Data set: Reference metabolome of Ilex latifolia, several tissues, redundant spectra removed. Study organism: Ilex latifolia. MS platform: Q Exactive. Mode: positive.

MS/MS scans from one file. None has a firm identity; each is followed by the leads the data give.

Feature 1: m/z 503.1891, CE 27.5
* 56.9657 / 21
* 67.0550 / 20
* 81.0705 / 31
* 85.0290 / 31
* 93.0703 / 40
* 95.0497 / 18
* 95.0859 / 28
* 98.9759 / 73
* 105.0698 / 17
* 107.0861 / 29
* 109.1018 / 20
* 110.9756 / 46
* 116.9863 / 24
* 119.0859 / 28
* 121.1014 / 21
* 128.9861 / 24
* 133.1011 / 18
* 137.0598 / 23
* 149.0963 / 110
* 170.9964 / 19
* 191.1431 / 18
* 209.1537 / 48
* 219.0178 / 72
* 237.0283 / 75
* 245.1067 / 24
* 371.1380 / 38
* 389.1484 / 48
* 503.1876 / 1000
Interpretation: Small ions: 149.0963 C10H13O+, 133.1011 C10H13+, 121.1014 C9H13+, 119.0859 C9H11+, 109.1018 C8H13+, 107.0861 C8H11+, 105.0698 C8H9+, 95.0859 C7H11+, 95.0497 C6H7O+, 93.0703 C7H9+, 85.0290 C4H5O2+.

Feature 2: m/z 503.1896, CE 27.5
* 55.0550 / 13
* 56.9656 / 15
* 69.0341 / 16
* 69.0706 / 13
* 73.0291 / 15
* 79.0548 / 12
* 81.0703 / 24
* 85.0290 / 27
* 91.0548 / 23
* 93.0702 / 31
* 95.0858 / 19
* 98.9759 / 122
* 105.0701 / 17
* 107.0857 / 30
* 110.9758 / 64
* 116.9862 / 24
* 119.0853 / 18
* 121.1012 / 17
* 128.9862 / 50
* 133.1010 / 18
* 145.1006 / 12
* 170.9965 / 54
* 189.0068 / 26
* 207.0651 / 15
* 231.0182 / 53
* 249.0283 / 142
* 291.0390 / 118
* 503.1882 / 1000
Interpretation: Small ions: 133.1010 C10H13+, 121.1012 C9H13+, 119.0853 C9H11+, 107.0857 C8H11+, 105.0701 C8H9+, 95.0858 C7H11+, 93.0702 C7H9+, 91.0548 C7H7+, 85.0290 C4H5O2+, 81.0703 C6H9+, 79.0548 C6H7+, 69.0341 C4H5O+. Possible markers: 91.0548 (benzyl or tropylium).

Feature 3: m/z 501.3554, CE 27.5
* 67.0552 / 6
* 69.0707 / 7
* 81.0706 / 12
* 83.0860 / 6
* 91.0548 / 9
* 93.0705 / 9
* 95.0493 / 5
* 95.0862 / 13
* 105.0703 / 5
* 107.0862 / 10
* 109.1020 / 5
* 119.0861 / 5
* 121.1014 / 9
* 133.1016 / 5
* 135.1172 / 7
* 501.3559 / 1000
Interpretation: Ion formula probably C29H50NaO5+.
Peak formulas, by exact mass: m/z 501.3559 precursor | m/z 135.1172 C10H15+ | m/z 133.1016 C10H13+ | m/z 121.1014 C9H13+ | m/z 119.0861 C9H11+ | m/z 109.1020 C8H13+ | m/z 107.0862 C8H11+ | m/z 105.0703 C8H9+ | m/z 95.0862 C7H11+ | m/z 95.0493 C6H7O+ | m/z 93.0705 C7H9+ | m/z 91.0548 C7H7+ | m/z 83.0860 C6H11+ | m/z 81.0706 C6H9+ | m/z 69.0707 C5H9+ | m/z 67.0552 C5H7+

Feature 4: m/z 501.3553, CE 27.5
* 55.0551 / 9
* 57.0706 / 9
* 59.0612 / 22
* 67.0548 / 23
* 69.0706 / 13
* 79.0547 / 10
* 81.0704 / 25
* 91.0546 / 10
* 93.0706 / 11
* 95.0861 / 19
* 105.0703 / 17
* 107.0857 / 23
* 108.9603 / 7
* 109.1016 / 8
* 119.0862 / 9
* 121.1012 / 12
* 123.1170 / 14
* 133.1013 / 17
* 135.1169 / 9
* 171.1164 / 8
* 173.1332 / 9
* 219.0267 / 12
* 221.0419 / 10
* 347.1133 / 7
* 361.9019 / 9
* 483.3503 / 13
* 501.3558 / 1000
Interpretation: Ion formula probably C29H50NaO5+.
Peak formulas, by exact mass: m/z 501.3558 precursor | m/z 221.0419 C9H10NaO5+ | m/z 219.0267 C9H8NaO5+ | m/z 173.1332 C13H17+ | m/z 171.1164 C13H15+ | m/z 135.1169 C10H15+ | m/z 133.1013 C10H13+ | m/z 123.1170 C9H15+ | m/z 121.1012 C9H13+ | m/z 119.0862 C9H11+ | m/z 109.1016 C8H13+ | m/z 107.0857 C8H11+ | m/z 105.0703 C8H9+ | m/z 95.0861 C7H11+ | m/z 93.0706 C7H9+ | m/z 91.0546 C7H7+ | m/z 81.0704 C6H9+ | m/z 79.0547 C6H7+ | m/z 69.0706 C5H9+ | m/z 67.0548 C5H7+ | m/z 57.0706 C4H9+ | m/z 55.0551 C4H7+

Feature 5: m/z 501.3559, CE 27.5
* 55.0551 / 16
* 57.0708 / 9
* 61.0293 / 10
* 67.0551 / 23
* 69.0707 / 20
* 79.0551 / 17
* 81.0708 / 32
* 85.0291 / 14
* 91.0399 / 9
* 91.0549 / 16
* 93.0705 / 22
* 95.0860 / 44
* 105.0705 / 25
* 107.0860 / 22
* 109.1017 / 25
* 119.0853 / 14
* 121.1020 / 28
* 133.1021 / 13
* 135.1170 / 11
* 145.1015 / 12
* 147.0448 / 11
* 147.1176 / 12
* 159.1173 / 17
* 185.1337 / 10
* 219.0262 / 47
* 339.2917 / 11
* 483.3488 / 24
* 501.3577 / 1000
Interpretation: Small ions: 159.1173 C12H15+, 147.1176 C11H15+, 145.1015 C11H13+, 135.1170 C10H15+, 119.0853 C9H11+, 109.1017 C8H13+, 107.0860 C8H11+, 105.0705 C8H9+, 95.0860 C7H11+, 93.0705 C7H9+, 91.0549 C7H7+. Possible markers: 91.0549 (benzyl or tropylium).

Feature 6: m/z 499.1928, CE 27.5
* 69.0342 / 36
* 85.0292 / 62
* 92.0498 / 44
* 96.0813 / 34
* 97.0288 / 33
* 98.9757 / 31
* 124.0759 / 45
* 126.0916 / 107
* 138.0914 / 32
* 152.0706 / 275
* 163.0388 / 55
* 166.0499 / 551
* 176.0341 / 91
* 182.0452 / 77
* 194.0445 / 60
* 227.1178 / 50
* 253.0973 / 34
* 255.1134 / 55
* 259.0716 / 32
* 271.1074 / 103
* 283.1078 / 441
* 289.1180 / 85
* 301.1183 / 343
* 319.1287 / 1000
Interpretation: Ion C22H31N2O11+, likely [M+H]+ of C22H30N2O11; structure open.
Peak formulas, by exact mass: m/z 319.1287 C16H19N2O5+ | m/z 301.1183 C16H17N2O4+ | m/z 289.1180 C15H17N2O4+ | m/z 271.1074 C15H15N2O3+ | m/z 255.1134 C15H15N2O2+ | m/z 227.1178 C14H15N2O+ | m/z 194.0445 C9H8NO4+ | m/z 182.0452 C8H8NO4+ | m/z 176.0341 C9H6NO3+ | m/z 166.0499 C8H8NO3+ | m/z 163.0388 C9H7O3+ | m/z 152.0706 C8H10NO2+ | m/z 126.0916 C7H12NO+ | m/z 124.0759 C7H10NO+ | m/z 92.0498 C6H6N+ | m/z 85.0292 C4H5O2+

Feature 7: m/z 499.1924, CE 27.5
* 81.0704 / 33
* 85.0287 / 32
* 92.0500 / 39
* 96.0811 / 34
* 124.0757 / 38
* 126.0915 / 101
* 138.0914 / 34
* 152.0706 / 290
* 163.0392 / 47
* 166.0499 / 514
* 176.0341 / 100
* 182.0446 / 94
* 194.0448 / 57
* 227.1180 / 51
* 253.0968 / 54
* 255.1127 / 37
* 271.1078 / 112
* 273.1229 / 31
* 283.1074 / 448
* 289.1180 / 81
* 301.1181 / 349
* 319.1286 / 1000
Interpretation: Ion C22H31N2O11+, likely [M+H]+ of C22H30N2O11; structure open.
Peak formulas, by exact mass: m/z 319.1286 C16H19N2O5+ | m/z 301.1181 C16H17N2O4+ | m/z 289.1180 C15H17N2O4+ | m/z 271.1078 C15H15N2O3+ | m/z 253.0968 C15H13N2O2+ | m/z 227.1180 C14H15N2O+ | m/z 194.0448 C9H8NO4+ | m/z 182.0446 C8H8NO4+ | m/z 176.0341 C9H6NO3+ | m/z 166.0499 C8H8NO3+ | m/z 163.0392 C9H7O3+ | m/z 152.0706 C8H10NO2+ | m/z 126.0915 C7H12NO+

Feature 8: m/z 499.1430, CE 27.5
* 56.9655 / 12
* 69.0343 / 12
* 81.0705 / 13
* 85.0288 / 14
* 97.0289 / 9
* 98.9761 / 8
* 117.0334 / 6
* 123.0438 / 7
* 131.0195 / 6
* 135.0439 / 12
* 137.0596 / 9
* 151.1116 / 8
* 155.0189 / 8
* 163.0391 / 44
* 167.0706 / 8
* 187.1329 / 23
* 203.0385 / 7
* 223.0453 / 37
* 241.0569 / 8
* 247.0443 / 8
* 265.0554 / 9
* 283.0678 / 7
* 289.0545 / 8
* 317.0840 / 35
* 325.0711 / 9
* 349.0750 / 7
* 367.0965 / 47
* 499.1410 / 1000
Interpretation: Small ions: 167.0706 C9H11O3+, 151.1116 C10H15O+, 117.0334 C8H5O+, 97.0289 C5H5O2+, 85.0288 C4H5O2+, 81.0705 C6H9+.

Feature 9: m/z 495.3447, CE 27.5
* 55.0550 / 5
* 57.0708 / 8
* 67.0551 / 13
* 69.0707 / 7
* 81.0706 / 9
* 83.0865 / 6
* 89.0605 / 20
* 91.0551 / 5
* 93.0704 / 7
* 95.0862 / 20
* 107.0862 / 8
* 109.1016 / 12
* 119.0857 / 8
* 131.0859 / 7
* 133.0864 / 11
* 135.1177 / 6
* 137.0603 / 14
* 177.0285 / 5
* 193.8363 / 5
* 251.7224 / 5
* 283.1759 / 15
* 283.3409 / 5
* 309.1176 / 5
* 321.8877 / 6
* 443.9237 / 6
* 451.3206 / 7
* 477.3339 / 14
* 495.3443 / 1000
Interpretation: Ion formula probably C30H48NaO4+.
Peak formulas, by exact mass: m/z 495.3443 precursor | m/z 477.3339 C30H46NaO3+ (H2O lost) | m/z 137.0603 C8H9O2+ | m/z 135.1177 C10H15+ | m/z 131.0859 C10H11+ | m/z 119.0857 C9H11+ | m/z 109.1016 C8H13+ | m/z 107.0862 C8H11+ | m/z 95.0862 C7H11+ | m/z 93.0704 C7H9+ | m/z 91.0551 C7H7+ | m/z 83.0865 C6H11+ | m/z 81.0706 C6H9+ | m/z 69.0707 C5H9+ | m/z 67.0551 C5H7+ | m/z 57.0708 C4H9+ | m/z 55.0550 C4H7+

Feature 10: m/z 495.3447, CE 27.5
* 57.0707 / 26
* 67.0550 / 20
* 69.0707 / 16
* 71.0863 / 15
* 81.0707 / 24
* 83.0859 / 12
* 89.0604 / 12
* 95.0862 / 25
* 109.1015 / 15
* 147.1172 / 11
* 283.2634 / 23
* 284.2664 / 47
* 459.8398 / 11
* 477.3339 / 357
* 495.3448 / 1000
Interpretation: Precursor loses H2O to 477.3339. Formula candidates: C25H52O7P+ (47% of fragment height); C30H48NaO4+ (47% of fragment height). The first would be C25H51O7P as [M+H]+. Assuming C25H52O7P+: peaks explained: 477.3339 C25H50O6P+, 283.2634 C18H35O2+, 109.1015 C8H13+, 95.0862 C7H11+, 81.0707 C6H9+, 71.0863 C5H11+, 69.0707 C5H9+, 67.0550 C5H7+, 57.0707 C4H9+.

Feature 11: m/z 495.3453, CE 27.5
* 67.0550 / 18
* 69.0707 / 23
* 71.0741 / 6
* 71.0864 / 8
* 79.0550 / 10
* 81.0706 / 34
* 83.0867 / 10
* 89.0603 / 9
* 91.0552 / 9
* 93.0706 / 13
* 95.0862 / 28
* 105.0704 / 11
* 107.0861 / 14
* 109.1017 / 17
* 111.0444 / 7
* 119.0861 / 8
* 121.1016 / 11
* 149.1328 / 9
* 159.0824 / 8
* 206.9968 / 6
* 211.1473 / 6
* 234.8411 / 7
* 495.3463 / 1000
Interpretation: Small ions: 149.1328 C11H17+, 121.1016 C9H13+, 119.0861 C9H11+, 111.0444 C6H7O2+, 109.1017 C8H13+, 107.0861 C8H11+, 105.0704 C8H9+, 95.0862 C7H11+, 89.0603 C4H9O2+. Possible markers: 89.0603 (polyethylene glycol unit).

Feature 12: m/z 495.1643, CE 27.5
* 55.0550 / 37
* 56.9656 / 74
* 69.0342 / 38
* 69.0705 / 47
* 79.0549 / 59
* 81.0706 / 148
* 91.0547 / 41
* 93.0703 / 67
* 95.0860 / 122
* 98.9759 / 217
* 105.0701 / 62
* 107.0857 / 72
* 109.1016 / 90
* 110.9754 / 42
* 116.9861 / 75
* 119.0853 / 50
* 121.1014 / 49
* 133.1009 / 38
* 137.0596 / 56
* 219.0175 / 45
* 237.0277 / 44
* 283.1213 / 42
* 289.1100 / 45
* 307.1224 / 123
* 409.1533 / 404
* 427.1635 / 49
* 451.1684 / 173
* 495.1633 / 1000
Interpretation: Small ions: 121.1014 C9H13+, 119.0853 C9H11+, 109.1016 C8H13+, 107.0857 C8H11+, 105.0701 C8H9+, 95.0860 C7H11+, 93.0703 C7H9+, 91.0547 C7H7+, 69.0705 C5H9+.

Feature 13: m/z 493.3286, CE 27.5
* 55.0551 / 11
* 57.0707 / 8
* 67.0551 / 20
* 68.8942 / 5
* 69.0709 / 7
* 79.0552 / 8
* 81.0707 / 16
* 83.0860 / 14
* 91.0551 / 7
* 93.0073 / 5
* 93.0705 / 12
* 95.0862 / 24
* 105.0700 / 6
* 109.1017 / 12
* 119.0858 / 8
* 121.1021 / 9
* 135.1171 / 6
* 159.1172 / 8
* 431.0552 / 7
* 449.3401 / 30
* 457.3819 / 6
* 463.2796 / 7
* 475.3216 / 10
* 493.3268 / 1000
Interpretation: Precursor loses CO2 to 449.3401. Small ions: 159.1172 C12H15+, 135.1171 C10H15+, 119.0858 C9H11+, 109.1017 C8H13+, 105.0700 C8H9+, 93.0705 C7H9+, 83.0860 C6H11+.

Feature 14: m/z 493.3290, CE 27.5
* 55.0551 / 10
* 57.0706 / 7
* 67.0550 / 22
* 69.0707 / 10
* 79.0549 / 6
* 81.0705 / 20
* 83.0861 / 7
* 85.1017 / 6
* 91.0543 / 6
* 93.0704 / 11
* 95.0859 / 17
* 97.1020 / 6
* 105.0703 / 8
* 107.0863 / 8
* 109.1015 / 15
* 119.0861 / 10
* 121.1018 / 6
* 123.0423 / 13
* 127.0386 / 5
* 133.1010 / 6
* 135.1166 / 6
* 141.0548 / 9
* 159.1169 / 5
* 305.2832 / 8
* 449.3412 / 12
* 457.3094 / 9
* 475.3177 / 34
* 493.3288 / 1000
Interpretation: Ion C30H46NaO4+, likely [M+Na]+ of C30H46O4; structure open.
Peak formulas, by exact mass: m/z 493.3288 precursor | m/z 449.3412 C29H46NaO2+ (CO2 lost) | m/z 159.1169 C12H15+ | m/z 141.0548 C7H9O3+ | m/z 135.1166 C10H15+ | m/z 133.1010 C10H13+ | m/z 127.0386 C6H7O3+ | m/z 123.0423 C5H8NaO2+ | m/z 121.1018 C9H13+ | m/z 119.0861 C9H11+ | m/z 109.1015 C8H13+ | m/z 107.0863 C8H11+ | m/z 105.0703 C8H9+ | m/z 97.1020 C7H13+ | m/z 95.0859 C7H11+ | m/z 93.0704 C7H9+ | m/z 91.0543 C7H7+ | m/z 85.1017 C6H13+ | m/z 83.0861 C6H11+ | m/z 81.0705 C6H9+ | m/z 79.0549 C6H7+ | m/z 69.0707 C5H9+ | m/z 67.0550 C5H7+ | m/z 57.0706 C4H9+ | m/z 55.0551 C4H7+

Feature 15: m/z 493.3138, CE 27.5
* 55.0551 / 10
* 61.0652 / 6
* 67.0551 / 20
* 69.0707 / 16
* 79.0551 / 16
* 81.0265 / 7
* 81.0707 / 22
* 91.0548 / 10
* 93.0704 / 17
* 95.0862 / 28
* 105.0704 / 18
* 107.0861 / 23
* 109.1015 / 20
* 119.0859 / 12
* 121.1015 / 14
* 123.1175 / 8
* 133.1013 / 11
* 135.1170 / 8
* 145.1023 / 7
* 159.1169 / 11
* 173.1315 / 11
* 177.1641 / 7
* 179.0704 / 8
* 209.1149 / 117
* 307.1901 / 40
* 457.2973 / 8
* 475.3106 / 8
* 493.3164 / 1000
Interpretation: Small ions: 159.1169 C12H15+, 135.1170 C10H15+, 133.1013 C10H13+, 123.1175 C9H15+, 121.1015 C9H13+, 119.0859 C9H11+, 109.1015 C8H13+, 107.0861 C8H11+, 105.0704 C8H9+, 93.0704 C7H9+, 91.0548 C7H7+, 61.0652 C3H9O+. Formula candidates: C26H46NaO7+ (63% of fragment height).

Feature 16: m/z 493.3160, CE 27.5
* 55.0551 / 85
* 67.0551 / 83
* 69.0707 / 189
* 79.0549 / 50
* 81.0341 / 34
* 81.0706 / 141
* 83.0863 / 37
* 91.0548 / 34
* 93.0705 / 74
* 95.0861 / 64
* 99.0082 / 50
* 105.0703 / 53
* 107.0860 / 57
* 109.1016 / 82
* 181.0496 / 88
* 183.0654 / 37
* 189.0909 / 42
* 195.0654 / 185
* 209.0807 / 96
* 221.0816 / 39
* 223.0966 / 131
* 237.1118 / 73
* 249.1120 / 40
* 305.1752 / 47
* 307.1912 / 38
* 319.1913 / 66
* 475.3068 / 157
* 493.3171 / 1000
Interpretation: Ion formula probably C28H45O7+.
Peak formulas, by exact mass: m/z 493.3171 precursor | m/z 475.3068 C28H43O6+ (H2O lost) | m/z 319.1913 C19H27O4+ | m/z 307.1912 C18H27O4+ | m/z 305.1752 C18H25O4+ | m/z 249.1120 C14H17O4+ | m/z 237.1118 C13H17O4+ | m/z 223.0966 C12H15O4+ | m/z 221.0816 C12H13O4+ | m/z 209.0807 C11H13O4+ | m/z 195.0654 C10H11O4+ | m/z 189.0909 C12H13O2+ | m/z 183.0654 C9H11O4+ | m/z 181.0496 C9H9O4+ | m/z 109.1016 C8H13+ | m/z 107.0860 C8H11+ | m/z 105.0703 C8H9+ | m/z 99.0082 C4H3O3+ | m/z 95.0861 C7H11+ | m/z 93.0705 C7H9+ | m/z 91.0548 C7H7+ | m/z 83.0863 C6H11+ | m/z 81.0706 C6H9+ | m/z 81.0341 C5H5O+ | m/z 79.0549 C6H7+ | m/z 69.0707 C5H9+ | m/z 67.0551 C5H7+ | m/z 55.0551 C4H7+

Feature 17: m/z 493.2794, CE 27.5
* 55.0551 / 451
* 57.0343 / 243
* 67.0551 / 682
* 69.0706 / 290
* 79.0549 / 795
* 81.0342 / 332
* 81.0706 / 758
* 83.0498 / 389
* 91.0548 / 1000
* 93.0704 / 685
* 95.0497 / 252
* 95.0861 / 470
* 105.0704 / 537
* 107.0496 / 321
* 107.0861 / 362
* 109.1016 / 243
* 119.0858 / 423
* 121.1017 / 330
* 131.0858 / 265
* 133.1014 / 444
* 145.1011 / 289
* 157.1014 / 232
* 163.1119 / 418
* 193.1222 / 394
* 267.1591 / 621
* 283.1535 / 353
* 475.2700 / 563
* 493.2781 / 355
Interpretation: Ion formula probably C27H41O8+.
Peak formulas, by exact mass: m/z 493.2781 precursor | m/z 475.2700 C27H39O7+ (H2O lost) | m/z 267.1591 C15H23O4+ | m/z 193.1222 C12H17O2+ | m/z 163.1119 C11H15O+ | m/z 157.1014 C12H13+ | m/z 145.1011 C11H13+ | m/z 133.1014 C10H13+ | m/z 131.0858 C10H11+ | m/z 121.1017 C9H13+ | m/z 119.0858 C9H11+ | m/z 109.1016 C8H13+ | m/z 107.0861 C8H11+ | m/z 107.0496 C7H7O+ | m/z 105.0704 C8H9+ | m/z 95.0861 C7H11+ | m/z 95.0497 C6H7O+ | m/z 93.0704 C7H9+ | m/z 91.0548 C7H7+ | m/z 83.0498 C5H7O+ | m/z 81.0706 C6H9+ | m/z 81.0342 C5H5O+ | m/z 79.0549 C6H7+ | m/z 69.0706 C5H9+ | m/z 67.0551 C5H7+ | m/z 57.0343 C3H5O+ | m/z 55.0551 C4H7+

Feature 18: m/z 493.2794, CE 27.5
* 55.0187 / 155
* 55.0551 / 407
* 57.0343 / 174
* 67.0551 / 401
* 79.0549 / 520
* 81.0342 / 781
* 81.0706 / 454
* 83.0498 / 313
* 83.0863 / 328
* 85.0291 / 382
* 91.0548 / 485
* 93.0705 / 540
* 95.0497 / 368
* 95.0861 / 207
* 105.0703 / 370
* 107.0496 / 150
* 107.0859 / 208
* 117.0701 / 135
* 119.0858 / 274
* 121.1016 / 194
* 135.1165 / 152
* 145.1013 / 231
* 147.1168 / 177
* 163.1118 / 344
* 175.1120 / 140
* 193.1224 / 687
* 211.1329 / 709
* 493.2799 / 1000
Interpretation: Ion formula probably C27H41O8+.
Peak formulas, by exact mass: m/z 493.2799 precursor | m/z 211.1329 C12H19O3+ | m/z 193.1224 C12H17O2+ | m/z 175.1120 C12H15O+ | m/z 163.1118 C11H15O+ | m/z 147.1168 C11H15+ | m/z 145.1013 C11H13+ | m/z 135.1165 C10H15+ | m/z 121.1016 C9H13+ | m/z 119.0858 C9H11+ | m/z 117.0701 C9H9+ | m/z 107.0859 C8H11+ | m/z 107.0496 C7H7O+ | m/z 105.0703 C8H9+ | m/z 95.0861 C7H11+ | m/z 95.0497 C6H7O+ | m/z 93.0705 C7H9+ | m/z 91.0548 C7H7+ | m/z 85.0291 C4H5O2+ | m/z 83.0863 C6H11+ | m/z 83.0498 C5H7O+ | m/z 81.0706 C6H9+ | m/z 81.0342 C5H5O+ | m/z 79.0549 C6H7+ | m/z 67.0551 C5H7+ | m/z 57.0343 C3H5O+ | m/z 55.0551 C4H7+ | m/z 55.0187 C3H3O+

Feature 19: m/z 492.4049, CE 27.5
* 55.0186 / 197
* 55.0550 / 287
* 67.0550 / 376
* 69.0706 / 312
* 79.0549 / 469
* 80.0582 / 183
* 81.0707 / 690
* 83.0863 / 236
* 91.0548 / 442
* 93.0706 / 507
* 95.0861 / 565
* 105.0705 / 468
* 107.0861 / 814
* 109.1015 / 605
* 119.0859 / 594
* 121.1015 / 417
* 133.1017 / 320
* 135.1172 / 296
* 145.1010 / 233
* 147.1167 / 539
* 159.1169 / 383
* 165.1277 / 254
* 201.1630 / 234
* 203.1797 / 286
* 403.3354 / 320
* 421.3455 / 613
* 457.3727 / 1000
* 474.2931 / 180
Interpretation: Ion C30H54NO4+, likely [M+NH4]+ of C30H50O4; structure open.
Peak formulas, by exact mass: m/z 203.1797 C15H23+ | m/z 165.1277 C11H17O+ | m/z 159.1169 C12H15+ | m/z 147.1167 C11H15+ | m/z 145.1010 C11H13+ | m/z 135.1172 C10H15+ | m/z 133.1017 C10H13+ | m/z 121.1015 C9H13+ | m/z 119.0859 C9H11+ | m/z 109.1015 C8H13+ | m/z 107.0861 C8H11+ | m/z 105.0705 C8H9+ | m/z 95.0861 C7H11+ | m/z 93.0706 C7H9+ | m/z 91.0548 C7H7+ | m/z 83.0863 C6H11+ | m/z 81.0707 C6H9+ | m/z 79.0549 C6H7+ | m/z 69.0706 C5H9+ | m/z 67.0550 C5H7+ | m/z 55.0550 C4H7+ | m/z 55.0186 C3H3O+
